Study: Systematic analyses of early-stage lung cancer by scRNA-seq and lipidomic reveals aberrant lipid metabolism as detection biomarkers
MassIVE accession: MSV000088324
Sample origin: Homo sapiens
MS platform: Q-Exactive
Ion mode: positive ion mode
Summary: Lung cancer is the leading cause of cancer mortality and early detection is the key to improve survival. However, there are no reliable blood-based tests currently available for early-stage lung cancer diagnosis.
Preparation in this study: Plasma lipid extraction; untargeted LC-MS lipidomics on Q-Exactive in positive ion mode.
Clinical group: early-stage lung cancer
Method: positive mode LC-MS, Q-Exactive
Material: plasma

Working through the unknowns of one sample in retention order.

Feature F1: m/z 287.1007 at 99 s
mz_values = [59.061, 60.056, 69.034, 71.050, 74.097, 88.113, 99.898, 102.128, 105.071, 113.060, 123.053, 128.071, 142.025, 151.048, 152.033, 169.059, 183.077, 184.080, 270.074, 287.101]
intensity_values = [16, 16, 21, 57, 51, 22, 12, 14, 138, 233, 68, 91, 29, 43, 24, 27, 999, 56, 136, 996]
assignment = ["", "", "", "C4H7O+", "C4H12N+", "", "", "", "C8H9+", "C6H9O2+", "C4H8N2NaO+", "C6H10NO2+", "", "C5H8N2NaO2+", "", "", "C8H11N2O3+", "", "C13H13NNaO4+ (loss of NH3)", "precursor"]
ID: [M+Na]+ of C13H16N2O4; best candidate, uncertain: Phenylacetylglutamine, NC(=O)CCC(NC(=O)Cc1ccccc1)C(=O)O. Class: Carboxylic acids and derivatives. Estimated probability 0.60.
Structure candidates for C13H16N2O4 [M+Na]+, most likely first: Phenylacetylglutamine, NC(=O)CCC(NC(=O)Cc1ccccc1)C(=O)O 60%; something else 40%

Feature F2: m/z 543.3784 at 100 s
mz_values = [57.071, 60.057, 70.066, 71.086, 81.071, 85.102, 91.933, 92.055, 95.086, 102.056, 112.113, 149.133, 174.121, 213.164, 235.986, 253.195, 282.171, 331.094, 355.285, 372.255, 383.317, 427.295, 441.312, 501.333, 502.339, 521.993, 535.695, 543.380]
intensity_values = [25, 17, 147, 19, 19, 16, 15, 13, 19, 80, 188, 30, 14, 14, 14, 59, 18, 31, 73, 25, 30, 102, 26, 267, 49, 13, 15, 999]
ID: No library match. Ranked ion formulas (unconfirmed): C32H51N2O5+ 0.19. Neutral losses: C3H6 to 501.333. By mass alone: 112.113 C7H14N+, 102.056 C4H8NO2+, 95.086 C7H11+, 85.102 C6H13+, 81.071 C6H9+, 71.086 C5H11+, 70.066 C4H8N+, 57.071 C4H9+. Commonly read as 70.066 (proline immonium), though other structures fit.

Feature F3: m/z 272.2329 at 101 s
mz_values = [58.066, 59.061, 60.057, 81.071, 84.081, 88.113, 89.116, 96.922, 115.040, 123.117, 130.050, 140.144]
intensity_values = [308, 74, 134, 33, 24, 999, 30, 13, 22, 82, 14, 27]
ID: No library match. Ranked ion formulas (unconfirmed): C14H30N3O2+ 0.64. If right, neutral C14H29N3O2, [M+H]+. If C14H30N3O2+: peaks explained: 123.117 C9H15+, 88.113 C5H14N+, 59.061 C2H7N2+, 58.066 C3H8N+.

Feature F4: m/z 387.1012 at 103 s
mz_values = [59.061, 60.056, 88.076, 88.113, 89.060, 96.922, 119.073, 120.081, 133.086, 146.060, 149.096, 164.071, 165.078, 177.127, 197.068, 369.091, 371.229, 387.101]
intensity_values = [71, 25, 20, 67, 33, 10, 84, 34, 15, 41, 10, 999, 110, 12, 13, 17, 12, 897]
assignment = ["C2H7N2+", "", "", "", "", "", "", "", "", "C9H8NO+", "", "C9H10NO2+", "", "", "", "", "", "precursor"]
ID: [M+H]+ of C19H18N2O5S; best candidate, uncertain: O=C(O)Cc1ccc(CCOc2ccc(CC3SC(=O)NC3=O)cc2)nc1. Class: Phenol ethers. Estimated probability 0.64.
Structure candidates for C19H18N2O5S [M+H]+, most likely first: O=C(O)Cc1ccc(CCOc2ccc(CC3SC(=O)NC3=O)cc2)nc1 64%; something else 36%

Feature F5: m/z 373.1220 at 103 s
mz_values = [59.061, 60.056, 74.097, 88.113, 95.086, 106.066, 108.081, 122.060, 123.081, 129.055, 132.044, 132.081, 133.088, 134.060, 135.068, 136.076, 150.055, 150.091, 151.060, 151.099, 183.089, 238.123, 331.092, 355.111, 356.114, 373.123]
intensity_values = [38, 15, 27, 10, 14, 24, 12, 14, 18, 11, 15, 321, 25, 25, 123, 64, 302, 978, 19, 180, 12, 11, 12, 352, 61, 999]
assignment = ["", "", "", "", "", "", "", "", "", "", "", "C9H10N+", "", "", "", "C8H10NO+ (*Cc1ccc(C(C)O)cn1)", "C8H8NO2+", "C9H12NO+ (*CCc1ccc(C(C)O)cn1)", "", "", "", "", "", "C19H19N2O3S+ (loss of H2O)", "", "precursor"]
ID: [M+H]+ of C19H20N2O4S, probably Hydroxypioglitazone, CC(O)c1ccc(CCOc2ccc(CC3SC(=O)NC3=O)cc2)nc1. Class: Phenol ethers. Estimated probability 0.81.
Structure candidates for C19H20N2O4S [M+H]+, most likely first: Hydroxypioglitazone, CC(O)c1ccc(CCOc2ccc(CC3SC(=O)NC3=O)cc2)nc1 81%; CCc1ccc(C(O)COc2ccc(CC3SC(=O)NC3=O)cc2)nc1 6%; something else 13%

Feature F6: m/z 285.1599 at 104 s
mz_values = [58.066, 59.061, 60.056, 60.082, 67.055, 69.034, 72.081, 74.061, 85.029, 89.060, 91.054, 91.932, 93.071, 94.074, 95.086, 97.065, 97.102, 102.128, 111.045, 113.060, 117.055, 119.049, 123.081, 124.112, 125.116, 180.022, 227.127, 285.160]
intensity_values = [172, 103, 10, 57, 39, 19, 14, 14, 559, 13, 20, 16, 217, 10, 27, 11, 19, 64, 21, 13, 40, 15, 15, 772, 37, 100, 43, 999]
assignment = ["C3H8N+", "C2H7N2+", "", "C3H10N+", "C5H7+", "", "", "", "C4H5O2+", "", "", "", "C7H9+", "", "", "", "", "", "", "", "", "", "", "C8H14N+", "", "", "", "precursor"]
ID: [M+H]+ of C17H20N2O2; best candidate, uncertain: tropisetron, CN1C2CCC1CC(OC(=O)c1c[nH]c3ccccc13)C2. Class: Indoles and derivatives. Estimated probability 0.64.
Structure candidates for C17H20N2O2 [M+H]+, most likely first: tropisetron, CN1C2CCC1CC(OC(=O)c1c[nH]c3ccccc13)C2 64%; something else 36%

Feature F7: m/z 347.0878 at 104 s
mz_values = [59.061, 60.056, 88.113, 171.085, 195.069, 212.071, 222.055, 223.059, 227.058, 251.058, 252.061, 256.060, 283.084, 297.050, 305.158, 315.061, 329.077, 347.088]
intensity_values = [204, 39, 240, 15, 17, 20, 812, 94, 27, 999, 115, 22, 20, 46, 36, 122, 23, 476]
assignment = ["C2H7N2+", "", "", "", "", "", "C14H8NO2+", "", "", "C12H11O6+ (loss of C4H4N2O)", "", "", "", "C15H9N2O5+ (loss of CH6O2)", "", "C15H11N2O6+ (loss of CH4O)", "", "precursor"]
ID: Ion C16H15N2O7+, likely [M+H]+ of C16H14N2O7; structure open. Class: Benzene and substituted derivatives. Estimated probability 0.80.
Structure candidates for C16H14N2O7 [M+H]+, most likely first: COC(=O)c1c(C)nc(CO)c(C(=O)O)c1-c1ccccc1[N+](=O)[O-] 27%; COC(=O)c1c(C)nc(CO)c(C(=O)O)c1-c1cccc([N+](=O)[O-])c1 (in silico) 3%; COC(=O)c1c(CO)nc(C)c(C(=O)O)c1-c1ccccc1[N+](=O)[O-] (in silico) 3%; something else 67%

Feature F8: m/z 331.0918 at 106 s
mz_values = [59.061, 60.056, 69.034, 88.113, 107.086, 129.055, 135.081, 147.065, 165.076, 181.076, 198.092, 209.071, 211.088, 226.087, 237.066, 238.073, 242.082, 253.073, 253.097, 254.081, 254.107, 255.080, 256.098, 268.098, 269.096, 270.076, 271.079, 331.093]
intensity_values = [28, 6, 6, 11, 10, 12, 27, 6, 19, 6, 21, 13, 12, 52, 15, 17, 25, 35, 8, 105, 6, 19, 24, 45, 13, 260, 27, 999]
assignment = ["C2H7N2+", "", "", "", "", "C6H9O3+", "C9H11O+", "", "", "", "C13H12NO+", "C13H9N2O+", "C13H11N2O+", "C14H12NO2+", "C14H9N2O2+ (loss of C2H6O4)", "C11H12NO5+ (loss of C5H3NO)", "C14H12NO3+ (loss of C2H3NO3)", "C12H13O6+ (loss of C4H2N2)", "", "C15H12NO3+ (loss of CH3NO3)", "", "C14H11N2O3+ (loss of C2H4O3)", "C15H14NO3+ (loss of CHNO3)", "", "C15H13N2O3+ (loss of CH2O3)", "C15H12NO4+ (loss of CH3NO2)", "", "precursor"]
ID: [M+H]+ of C16H14N2O6; best candidate, uncertain: COC(=O)c1c(C)nc(C)c(C(=O)O)c1-c1ccccc1[N+](=O)[O-]. Estimated probability 0.60.
Structure candidates for C16H14N2O6 [M+H]+, most likely first: COC(=O)c1c(C)nc(C)c(C(=O)O)c1-c1ccccc1[N+](=O)[O-] 60%; something else 40%

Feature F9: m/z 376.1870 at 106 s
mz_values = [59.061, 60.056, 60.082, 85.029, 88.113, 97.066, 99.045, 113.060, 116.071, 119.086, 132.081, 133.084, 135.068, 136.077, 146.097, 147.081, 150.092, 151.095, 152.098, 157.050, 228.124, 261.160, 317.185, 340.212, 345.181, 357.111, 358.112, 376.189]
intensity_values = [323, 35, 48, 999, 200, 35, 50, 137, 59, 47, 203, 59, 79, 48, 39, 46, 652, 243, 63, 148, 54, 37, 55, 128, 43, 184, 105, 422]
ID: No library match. Ranked ion formulas (unconfirmed): C19H26N3O5+ 0.20. Neutral losses: HCl to 340.212. By mass alone: 132.081 C9H10N+, 116.071 C5H10NO2+, 88.113 C5H14N+, 85.029 C4H5O2+, 59.061 C2H7N2+. Commonly read as 85.029 (the acylcarnitine marker), though other structures fit.

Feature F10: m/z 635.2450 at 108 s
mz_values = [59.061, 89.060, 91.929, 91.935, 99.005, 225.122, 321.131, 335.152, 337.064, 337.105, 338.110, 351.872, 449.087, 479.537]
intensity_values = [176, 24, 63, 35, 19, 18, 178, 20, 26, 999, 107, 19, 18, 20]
assignment = ["C2H7N2+", "", "", "", "", "", "", "", "", "", "", "", "", ""]
ID: Ion C34H36N4NaO7+, likely [M+Na]+ of C34H36N4O7; structure open. Another ion of the same compound would help confirm this. Estimated probability 0.70.

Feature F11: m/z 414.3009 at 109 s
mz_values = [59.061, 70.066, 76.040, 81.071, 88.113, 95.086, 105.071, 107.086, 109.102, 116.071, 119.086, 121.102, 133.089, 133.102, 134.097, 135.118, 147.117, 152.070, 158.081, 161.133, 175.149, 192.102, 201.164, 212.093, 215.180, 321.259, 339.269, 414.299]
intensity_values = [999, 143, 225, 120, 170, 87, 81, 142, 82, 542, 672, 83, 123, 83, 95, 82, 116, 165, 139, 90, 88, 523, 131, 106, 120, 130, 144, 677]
assignment = ["", "C4H8N+", "C2H6NO2+", "C6H9+", "C5H14N+", "C7H11+", "C8H9+", "C8H11+", "C8H13+", "C5H10NO2+", "C9H11+", "C9H13+", "", "C10H13+", "C9H12N+", "C10H15+", "C11H15+", "C8H10NO2+", "C7H12NO3+", "C12H17+", "C13H19+", "C11H14NO2+", "C15H21+", "", "C16H23+", "C24H33+ (loss of C2H7NO3)", "C24H35O+ (loss of C2H5NO2)", "precursor"]
ID: The ion is C26H40NO3+. Estimated probability 0.98.

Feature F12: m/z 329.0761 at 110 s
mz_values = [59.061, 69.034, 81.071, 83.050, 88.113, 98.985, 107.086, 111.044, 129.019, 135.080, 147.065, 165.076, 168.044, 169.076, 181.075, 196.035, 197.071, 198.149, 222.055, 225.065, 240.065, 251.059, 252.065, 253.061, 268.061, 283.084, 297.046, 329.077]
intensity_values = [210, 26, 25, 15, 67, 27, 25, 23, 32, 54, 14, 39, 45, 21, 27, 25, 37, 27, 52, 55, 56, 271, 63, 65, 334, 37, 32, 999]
assignment = ["", "C4H5O+", "", "C5H7O+", "", "", "", "C6H7O2+", "C5H5O4+", "", "", "", "", "C11H9N2+", "", "", "C12H9N2O+", "", "C14H8NO2+", "C13H9N2O2+", "C14H10NO3+ (loss of C2H3NO3)", "", "", "", "C15H10NO4+ (loss of CH3NO2)", "", "", "precursor"]
ID: Ion formula probably C16H13N2O6+. Estimated probability 0.52.
Structure candidates, most likely first: COC(=O)c1c(C)nc2c(c1-c1ccccc1[N+](=O)[O-])C(=O)OC2 as [M+H]+ 23%; COC(=O)c1c(C)nc(CO)c(C(=O)O)c1-c1ccccc1[N+](=O)[O-] as [M+H-H2O]+ 18%; COC(=O)c1c(C)nc2c(c1-c1cccc([N+](=O)[O-])c1)C(=O)OC2 as [M+H]+ 3%; something else 56%

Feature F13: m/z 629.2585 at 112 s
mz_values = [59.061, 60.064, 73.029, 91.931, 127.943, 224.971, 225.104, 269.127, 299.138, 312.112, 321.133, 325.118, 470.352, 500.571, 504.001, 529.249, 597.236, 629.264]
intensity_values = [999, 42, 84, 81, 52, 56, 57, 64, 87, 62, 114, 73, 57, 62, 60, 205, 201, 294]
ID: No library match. Formula: undetermined. Neutral losses: CH4O to 597.236. By mass alone: 73.029 C3H5O2+, 59.061 C2H7N2+.

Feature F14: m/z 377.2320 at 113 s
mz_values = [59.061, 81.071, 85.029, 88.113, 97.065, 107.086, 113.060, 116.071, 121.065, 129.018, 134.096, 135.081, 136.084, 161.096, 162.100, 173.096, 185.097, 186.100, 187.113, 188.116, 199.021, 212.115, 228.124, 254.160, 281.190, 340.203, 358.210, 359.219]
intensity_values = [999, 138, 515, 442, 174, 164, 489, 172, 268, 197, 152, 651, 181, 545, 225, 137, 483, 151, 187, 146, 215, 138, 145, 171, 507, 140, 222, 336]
assignment = ["", "C6H9+", "C4H5O2+", "", "C6H9O+", "C8H11+", "C6H9O2+", "", "C8H9O+", "C5H5O4+", "", "C9H11O+", "", "C11H13O+", "", "C12H13O+", "C13H13O+", "", "C13H15O+", "", "", "", "", "", "C20H25O+ (loss of C2H8O4)", "", "", ""]
ID: The ion is C22H33O5+. Class: Steroids and steroid derivatives. Estimated probability 0.93.
Structure candidates for C22H32O5 [M+H]+, most likely first: CC1CC2C(C(O)CC3(C)C2CCC3(O)C(=O)CO)C2(C)CCC(=O)C=C12 14%; CC1CC2C(C(O)CC3(C)C2CCC3(O)C(O)CO)C2(C)C=CC(=O)C=C12 13%; CC1CC2(C)C(=CC1=O)CCC1C2C(O)CC2(C)C1CCC2(O)C(=O)CO 9%; 16-Methylhydrocortisone, CC1CC2C3CCC4=CC(=O)CCC4(C)C3C(O)CC2(C)C1(O)C(=O)CO 8%; something else 56%

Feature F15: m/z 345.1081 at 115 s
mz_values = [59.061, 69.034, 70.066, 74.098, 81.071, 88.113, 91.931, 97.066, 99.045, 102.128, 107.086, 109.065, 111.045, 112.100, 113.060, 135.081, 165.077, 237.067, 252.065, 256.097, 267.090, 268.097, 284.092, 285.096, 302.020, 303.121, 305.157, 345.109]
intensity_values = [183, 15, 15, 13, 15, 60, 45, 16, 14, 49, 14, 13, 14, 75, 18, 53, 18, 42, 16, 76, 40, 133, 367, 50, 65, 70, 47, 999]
assignment = ["C2H7N2+", "", "C4H8N+", "", "C6H9+", "", "", "C6H9O+", "", "", "", "", "", "", "C6H9O2+", "C9H11O+", "", "C14H9N2O2+", "C15H10NO3+ (loss of C2H7NO3)", "C15H14NO3+ (loss of C2H3NO3)", "", "C16H14NO3+ (loss of CH3NO3)", "C16H14NO4+ (loss of CH3NO2)", "", "", "", "", "precursor"]
ID: Ion formula probably C17H17N2O6+. Estimated probability 0.60.
Structure candidates for C17H16N2O6 [M+H]+, most likely first: Dehydronifedipine, COC(=O)c1c(C)nc(C)c(C(=O)OC)c1-c1ccccc1[N+](=O)[O-] 47%; something else 53%

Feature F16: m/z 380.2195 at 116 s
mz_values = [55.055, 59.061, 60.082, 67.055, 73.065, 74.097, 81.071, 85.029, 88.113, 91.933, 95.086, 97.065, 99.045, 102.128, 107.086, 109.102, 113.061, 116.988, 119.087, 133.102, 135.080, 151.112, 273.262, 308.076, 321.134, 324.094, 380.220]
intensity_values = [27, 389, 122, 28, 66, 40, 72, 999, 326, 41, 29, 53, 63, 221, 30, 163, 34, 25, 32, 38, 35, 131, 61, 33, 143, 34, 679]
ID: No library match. Formula: undetermined. By mass alone: 109.102 C8H13+, 102.128 C6H16N+, 88.113 C5H14N+, 85.029 C4H5O2+, 81.071 C6H9+, 60.082 C3H10N+, 59.061 C2H7N2+. Commonly read as 85.029 (the acylcarnitine marker), though other structures fit.

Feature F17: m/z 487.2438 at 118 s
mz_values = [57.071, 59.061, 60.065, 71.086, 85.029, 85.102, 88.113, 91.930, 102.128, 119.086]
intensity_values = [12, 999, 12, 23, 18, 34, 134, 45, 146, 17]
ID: Ion formula probably C26H40KO6+. Another ion of the same compound would help confirm this. Some main peaks are unassigned, so the spectrum may be mixed.

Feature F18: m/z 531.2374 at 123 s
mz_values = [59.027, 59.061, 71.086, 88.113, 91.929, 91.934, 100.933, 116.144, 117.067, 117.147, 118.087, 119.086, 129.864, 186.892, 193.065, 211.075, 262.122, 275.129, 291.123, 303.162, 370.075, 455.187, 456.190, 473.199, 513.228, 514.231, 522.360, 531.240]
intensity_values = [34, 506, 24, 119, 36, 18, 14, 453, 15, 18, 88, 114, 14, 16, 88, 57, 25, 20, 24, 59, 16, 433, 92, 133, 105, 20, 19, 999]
assignment = ["", "C2H7N2+", "C5H11+", "C5H14N+", "", "", "", "C7H18N+", "", "", "C5H12NO2+", "C9H11+", "", "", "C14H9O+", "", "", "", "", "C19H19N4+", "", "C30H23N4O+ (loss of C3H8O2)", "", "C30H25N4O2+ (loss of C3H6O)", "C33H29N4O2+ (loss of H2O)", "", "", "precursor"]
ID: Ion C33H31N4O3+, likely [M+H]+ of C33H30N4O3; structure open. Class: Benzimidazoles. Estimated probability 0.76.
Structure candidates for C33H30N4O3 [M+H]+, most likely first: CCC(O)c1nc2c(C)cc(-c3nc4ccccc4n3C)cc2n1Cc1ccc(-c2ccccc2C(=O)O)cc1 (in silico) 12%; CCC(O)c1nc2cc(-c3nc4ccccc4n3C)cc(C)c2n1Cc1ccc(-c2ccccc2C(=O)O)cc1 (in silico) 5%; something else 83%

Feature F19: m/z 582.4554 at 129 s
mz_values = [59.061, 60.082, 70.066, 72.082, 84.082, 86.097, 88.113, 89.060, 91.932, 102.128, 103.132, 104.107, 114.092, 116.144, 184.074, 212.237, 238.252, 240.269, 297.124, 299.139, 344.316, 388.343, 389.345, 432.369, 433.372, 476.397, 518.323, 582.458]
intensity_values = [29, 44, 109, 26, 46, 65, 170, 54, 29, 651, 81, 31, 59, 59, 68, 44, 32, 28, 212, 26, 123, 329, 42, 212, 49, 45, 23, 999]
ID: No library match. Formula: undetermined. By mass alone: 116.144 C7H18N+, 102.128 C6H16N+, 89.060 C4H9O2+, 88.113 C5H14N+, 86.097 C5H12N+, 84.082 C5H10N+, 70.066 C4H8N+, 60.082 C3H10N+. Commonly read as 70.066 (proline immonium), though other structures fit.
